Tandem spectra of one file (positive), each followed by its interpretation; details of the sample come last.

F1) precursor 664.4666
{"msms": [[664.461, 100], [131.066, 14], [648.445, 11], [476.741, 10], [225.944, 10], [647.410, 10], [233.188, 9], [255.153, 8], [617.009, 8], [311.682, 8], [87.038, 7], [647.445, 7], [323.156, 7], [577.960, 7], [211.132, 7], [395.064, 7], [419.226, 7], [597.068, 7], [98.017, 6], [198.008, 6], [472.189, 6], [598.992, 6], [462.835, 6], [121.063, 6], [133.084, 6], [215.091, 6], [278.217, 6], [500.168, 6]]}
Best ion formula, uncertain: C34H66NO11+. A better scan would help confirm this. It comes off at 7.1 min.

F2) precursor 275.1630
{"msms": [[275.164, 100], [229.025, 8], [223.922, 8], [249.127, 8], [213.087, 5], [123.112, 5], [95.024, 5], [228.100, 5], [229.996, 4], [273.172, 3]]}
Best ion formula, uncertain: C15H24NaO3+. This ion alone may not settle the call. It comes off at 7.1 min.

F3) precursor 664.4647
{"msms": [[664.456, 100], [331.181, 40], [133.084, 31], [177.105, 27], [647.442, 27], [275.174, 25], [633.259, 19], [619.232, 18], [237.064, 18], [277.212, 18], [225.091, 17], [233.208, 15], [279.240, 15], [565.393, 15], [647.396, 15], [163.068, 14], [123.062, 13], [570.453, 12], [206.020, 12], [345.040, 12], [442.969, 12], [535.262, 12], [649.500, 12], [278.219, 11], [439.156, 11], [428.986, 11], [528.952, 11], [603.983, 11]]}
Composition C34H66NO11+; not identified further. A better scan would help confirm this. It comes off at 7.1 min.

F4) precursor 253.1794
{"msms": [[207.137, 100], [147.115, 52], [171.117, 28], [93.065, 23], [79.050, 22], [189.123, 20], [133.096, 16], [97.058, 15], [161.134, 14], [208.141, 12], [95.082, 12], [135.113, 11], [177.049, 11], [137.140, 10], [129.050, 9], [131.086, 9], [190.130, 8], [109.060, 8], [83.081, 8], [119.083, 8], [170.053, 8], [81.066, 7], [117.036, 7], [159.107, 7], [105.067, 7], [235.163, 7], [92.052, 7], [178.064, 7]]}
Composition C15H25O3+; not identified further. A better scan would help confirm this. Much of the strong signal is not assigned to this ion. It comes off at 7.1 min.

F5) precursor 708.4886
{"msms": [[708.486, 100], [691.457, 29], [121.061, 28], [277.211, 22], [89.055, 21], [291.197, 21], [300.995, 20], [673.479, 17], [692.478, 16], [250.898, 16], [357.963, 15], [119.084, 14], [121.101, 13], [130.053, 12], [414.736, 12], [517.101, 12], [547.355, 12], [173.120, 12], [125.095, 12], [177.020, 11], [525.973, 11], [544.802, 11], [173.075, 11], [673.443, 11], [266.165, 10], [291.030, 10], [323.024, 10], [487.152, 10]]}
Best ion formula, uncertain: C36H70NO12+. The call may need more than this one scan. It comes off at 7.1 min.

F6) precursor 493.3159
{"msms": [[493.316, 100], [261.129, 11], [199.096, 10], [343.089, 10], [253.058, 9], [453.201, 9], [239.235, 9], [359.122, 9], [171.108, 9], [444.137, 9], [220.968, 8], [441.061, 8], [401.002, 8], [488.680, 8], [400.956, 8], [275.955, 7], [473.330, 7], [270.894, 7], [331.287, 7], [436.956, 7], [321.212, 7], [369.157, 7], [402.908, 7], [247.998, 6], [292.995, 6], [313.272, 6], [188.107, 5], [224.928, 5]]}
Best ion formula, uncertain: C26H46NaO7+. This ion alone may not settle the call. It comes off at 7.1 min.

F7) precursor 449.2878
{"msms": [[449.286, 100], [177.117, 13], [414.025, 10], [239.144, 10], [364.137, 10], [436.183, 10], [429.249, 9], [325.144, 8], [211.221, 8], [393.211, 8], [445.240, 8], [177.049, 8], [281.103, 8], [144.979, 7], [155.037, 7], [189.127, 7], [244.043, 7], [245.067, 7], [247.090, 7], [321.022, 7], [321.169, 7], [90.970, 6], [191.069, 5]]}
Composition C24H42NaO6+; not identified further. This ion alone may not settle the call. It comes off at 7.1 min.

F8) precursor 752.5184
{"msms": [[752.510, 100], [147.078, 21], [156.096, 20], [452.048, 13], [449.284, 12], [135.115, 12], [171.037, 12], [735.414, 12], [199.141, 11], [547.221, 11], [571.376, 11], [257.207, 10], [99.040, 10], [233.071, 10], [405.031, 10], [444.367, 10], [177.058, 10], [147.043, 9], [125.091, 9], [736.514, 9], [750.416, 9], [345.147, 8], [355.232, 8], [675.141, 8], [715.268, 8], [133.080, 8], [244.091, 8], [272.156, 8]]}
Best ion formula, uncertain: C38H74NO13+. A better scan would help confirm this. It comes off at 7.2 min.

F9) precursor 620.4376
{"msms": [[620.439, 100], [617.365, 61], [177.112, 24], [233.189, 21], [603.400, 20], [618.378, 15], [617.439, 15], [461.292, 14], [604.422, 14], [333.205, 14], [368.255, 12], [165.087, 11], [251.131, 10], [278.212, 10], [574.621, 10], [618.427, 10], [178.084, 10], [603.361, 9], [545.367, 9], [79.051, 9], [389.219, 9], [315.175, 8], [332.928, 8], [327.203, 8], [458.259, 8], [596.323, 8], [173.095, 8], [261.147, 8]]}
Best ion formula, uncertain: C32H62NO10+. A better scan would help confirm this. It comes off at 7.2 min.

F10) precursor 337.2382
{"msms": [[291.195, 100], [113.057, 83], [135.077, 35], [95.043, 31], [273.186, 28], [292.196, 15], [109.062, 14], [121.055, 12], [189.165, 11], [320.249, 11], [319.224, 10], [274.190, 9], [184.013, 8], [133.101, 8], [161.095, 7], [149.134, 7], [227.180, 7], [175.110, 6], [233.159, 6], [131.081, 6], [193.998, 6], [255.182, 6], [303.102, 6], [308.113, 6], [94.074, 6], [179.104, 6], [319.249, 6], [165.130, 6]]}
Best ion formula, uncertain: C20H33O4+. Much of the strong signal is not assigned to this ion. It comes off at 7.2 min.

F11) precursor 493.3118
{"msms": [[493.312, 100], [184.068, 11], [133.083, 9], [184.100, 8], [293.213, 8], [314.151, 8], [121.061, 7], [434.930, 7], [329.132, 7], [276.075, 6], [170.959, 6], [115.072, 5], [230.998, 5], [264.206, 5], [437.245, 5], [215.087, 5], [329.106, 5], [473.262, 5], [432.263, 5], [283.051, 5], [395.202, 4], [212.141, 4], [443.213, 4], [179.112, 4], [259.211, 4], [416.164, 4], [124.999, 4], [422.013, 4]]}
Best ion formula, uncertain: C26H46NaO7+. This ion alone may not settle the call. It comes off at 7.2 min.

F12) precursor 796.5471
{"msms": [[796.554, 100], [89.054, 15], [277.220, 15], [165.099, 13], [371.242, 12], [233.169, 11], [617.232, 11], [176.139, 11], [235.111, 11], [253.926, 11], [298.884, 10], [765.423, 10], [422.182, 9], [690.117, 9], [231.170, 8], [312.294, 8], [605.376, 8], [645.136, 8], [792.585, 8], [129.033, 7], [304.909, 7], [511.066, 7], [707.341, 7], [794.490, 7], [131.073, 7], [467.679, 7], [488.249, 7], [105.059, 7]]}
Best ion formula, uncertain: C40H78NO14+. A better scan would help confirm this. It comes off at 7.2 min.

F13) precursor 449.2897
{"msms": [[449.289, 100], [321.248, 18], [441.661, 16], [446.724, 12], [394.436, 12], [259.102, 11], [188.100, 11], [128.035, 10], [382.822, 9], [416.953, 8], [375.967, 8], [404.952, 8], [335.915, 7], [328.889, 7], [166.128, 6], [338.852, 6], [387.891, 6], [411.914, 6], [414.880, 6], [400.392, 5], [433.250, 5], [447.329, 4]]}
Composition C24H42NaO6+; not identified further. This ion alone may not settle the call. It comes off at 7.2 min.

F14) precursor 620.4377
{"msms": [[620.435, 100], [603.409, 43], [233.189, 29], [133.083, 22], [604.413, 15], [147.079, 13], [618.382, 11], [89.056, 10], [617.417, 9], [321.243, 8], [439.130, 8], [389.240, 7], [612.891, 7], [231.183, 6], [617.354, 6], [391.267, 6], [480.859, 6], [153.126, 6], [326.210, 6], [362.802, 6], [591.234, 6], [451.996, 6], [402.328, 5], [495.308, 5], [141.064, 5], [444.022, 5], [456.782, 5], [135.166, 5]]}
Best ion formula, uncertain: C32H62NO10+. It comes off at 7.3 min.
Assigned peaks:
- 620.435 precursor
- 603.409 C32H59O10+ (loss of NH3)
- 391.267 C20H39O7+
- 326.210 C21H28NO2+
- 321.243 C20H33O3+
- 233.189 C16H25O+
- 153.126 C10H17O+
- 147.079 C10H11O+
Candidates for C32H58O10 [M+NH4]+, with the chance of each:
- 32% CCCCCCCCc1ccc(OCCOCCOCCOCCOCCOCCOCCOCCOCCO)cc1
- 68% something else

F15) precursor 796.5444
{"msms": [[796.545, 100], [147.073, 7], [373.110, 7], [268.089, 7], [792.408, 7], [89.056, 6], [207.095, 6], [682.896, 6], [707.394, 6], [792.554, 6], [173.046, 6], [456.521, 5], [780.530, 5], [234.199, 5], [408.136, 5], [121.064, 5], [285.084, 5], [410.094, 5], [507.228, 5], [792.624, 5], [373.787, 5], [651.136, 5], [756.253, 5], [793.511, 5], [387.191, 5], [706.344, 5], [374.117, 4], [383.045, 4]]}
Best ion formula, uncertain: C40H78NO14+. A better scan would help confirm this. It comes off at 7.3 min.

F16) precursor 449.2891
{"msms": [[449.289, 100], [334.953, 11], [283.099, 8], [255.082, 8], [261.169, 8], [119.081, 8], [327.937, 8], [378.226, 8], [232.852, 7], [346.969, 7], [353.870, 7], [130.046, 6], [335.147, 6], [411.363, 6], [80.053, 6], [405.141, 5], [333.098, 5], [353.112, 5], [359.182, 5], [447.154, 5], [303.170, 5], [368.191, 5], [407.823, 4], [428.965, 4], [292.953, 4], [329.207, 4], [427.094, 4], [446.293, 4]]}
Composition C24H42NaO6+; not identified further. This ion alone may not settle the call. It comes off at 7.3 min.

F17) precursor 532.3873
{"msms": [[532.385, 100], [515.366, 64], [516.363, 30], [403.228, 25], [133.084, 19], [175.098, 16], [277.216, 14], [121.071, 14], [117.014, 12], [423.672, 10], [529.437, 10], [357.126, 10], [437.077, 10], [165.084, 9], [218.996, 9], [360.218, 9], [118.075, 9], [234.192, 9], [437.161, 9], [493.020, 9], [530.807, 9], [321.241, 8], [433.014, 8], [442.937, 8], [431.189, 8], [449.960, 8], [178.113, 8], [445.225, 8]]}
Best ion formula, uncertain: C28H54NO8+. A better scan would help confirm this. It comes off at 7.3 min.

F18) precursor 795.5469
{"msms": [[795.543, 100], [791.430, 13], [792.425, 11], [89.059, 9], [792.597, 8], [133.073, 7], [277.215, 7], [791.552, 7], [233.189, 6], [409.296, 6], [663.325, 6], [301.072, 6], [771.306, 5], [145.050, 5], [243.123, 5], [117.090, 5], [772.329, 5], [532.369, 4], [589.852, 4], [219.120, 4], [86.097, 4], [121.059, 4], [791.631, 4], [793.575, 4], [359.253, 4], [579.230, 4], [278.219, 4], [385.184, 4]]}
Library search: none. No formula scored well. Small ions: 89.059 C4H9O2+, 86.097 C5H12N+. It comes off at 7.3 min.

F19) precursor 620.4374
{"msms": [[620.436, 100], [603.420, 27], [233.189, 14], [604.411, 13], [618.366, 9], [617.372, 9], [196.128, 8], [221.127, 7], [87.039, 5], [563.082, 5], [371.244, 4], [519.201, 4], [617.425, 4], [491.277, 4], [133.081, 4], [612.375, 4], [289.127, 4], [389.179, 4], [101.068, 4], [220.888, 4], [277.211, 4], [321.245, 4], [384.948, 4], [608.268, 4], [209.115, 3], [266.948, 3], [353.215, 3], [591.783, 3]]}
Composition C32H62NO10+; not identified further. A better scan would help confirm this. It comes off at 7.3 min.

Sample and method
Sample origin: Citrus sinensis
MS platform: maXis 4G
Study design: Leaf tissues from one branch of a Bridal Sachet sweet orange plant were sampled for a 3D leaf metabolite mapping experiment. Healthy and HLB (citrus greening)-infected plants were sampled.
Sample: material: leaf; extract: ethanol (100%)
Project: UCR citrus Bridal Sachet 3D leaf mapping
